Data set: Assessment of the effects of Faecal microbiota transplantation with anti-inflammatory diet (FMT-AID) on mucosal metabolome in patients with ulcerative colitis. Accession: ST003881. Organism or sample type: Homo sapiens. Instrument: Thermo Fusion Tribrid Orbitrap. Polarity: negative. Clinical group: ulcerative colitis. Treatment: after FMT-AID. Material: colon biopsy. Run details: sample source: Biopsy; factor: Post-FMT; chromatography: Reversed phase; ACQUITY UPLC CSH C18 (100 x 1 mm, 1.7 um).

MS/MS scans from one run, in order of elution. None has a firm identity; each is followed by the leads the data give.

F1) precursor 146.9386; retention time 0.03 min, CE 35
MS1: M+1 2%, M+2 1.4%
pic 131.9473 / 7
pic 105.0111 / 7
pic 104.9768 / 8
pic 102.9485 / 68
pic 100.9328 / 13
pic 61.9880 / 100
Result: Probably not a sample metabolite as such: iron adduct ion, FeC2H3O4-. This scan alone may not settle the call. (p = 0.94)

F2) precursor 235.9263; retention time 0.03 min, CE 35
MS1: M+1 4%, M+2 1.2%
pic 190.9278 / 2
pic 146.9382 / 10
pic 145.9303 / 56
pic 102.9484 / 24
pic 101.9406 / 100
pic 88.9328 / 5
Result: Likely inorganic or metal-containing ion. (p = 0.80)

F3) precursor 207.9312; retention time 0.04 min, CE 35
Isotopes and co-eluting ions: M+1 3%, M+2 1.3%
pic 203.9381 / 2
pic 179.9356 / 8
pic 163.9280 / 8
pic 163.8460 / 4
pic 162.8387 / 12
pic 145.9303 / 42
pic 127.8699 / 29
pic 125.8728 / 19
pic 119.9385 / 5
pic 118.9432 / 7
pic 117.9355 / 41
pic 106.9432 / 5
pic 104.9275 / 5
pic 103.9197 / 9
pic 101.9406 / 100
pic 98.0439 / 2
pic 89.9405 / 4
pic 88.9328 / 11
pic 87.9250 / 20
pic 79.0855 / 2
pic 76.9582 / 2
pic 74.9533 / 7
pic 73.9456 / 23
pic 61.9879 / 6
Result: Likely inorganic or metal-containing ion. (p = 0.80)

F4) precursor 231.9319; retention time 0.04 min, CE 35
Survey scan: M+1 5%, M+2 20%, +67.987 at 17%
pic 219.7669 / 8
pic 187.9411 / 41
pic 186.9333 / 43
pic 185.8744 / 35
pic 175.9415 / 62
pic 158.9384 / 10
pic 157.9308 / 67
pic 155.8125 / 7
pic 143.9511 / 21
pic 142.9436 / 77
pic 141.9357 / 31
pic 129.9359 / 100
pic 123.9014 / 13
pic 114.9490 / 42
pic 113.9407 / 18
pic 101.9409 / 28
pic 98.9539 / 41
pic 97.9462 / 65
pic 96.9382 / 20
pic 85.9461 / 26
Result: Likely inorganic or metal-containing ion. (p = 0.80)

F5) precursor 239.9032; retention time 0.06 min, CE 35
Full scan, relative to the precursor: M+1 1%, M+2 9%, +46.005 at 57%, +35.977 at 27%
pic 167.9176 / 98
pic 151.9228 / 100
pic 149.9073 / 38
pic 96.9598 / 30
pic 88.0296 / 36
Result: Likely inorganic or metal-containing ion. (p = 0.80)

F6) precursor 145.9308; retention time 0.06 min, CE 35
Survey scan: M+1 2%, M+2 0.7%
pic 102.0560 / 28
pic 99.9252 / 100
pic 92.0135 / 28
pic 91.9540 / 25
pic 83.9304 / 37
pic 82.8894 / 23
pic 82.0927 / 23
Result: Likely inorganic or metal-containing ion. (p = 0.65)

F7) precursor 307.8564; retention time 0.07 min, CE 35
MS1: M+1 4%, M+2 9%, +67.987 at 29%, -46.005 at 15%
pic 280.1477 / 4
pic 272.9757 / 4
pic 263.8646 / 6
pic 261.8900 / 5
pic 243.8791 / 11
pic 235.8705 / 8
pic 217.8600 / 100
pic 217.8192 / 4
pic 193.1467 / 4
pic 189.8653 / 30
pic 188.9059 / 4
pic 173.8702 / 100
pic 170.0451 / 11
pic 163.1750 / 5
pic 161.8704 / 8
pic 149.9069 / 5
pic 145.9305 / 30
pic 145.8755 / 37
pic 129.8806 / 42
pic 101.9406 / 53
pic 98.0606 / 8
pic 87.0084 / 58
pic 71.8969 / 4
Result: Likely inorganic or metal-containing ion. (p = 0.80)

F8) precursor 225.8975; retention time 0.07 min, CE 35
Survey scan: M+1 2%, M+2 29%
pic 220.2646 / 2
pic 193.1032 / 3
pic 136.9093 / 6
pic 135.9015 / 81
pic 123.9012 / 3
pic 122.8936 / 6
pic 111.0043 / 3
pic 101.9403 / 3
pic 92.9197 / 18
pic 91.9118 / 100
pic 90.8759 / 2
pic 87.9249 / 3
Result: Likely inorganic or metal-containing ion. (p = 0.80)
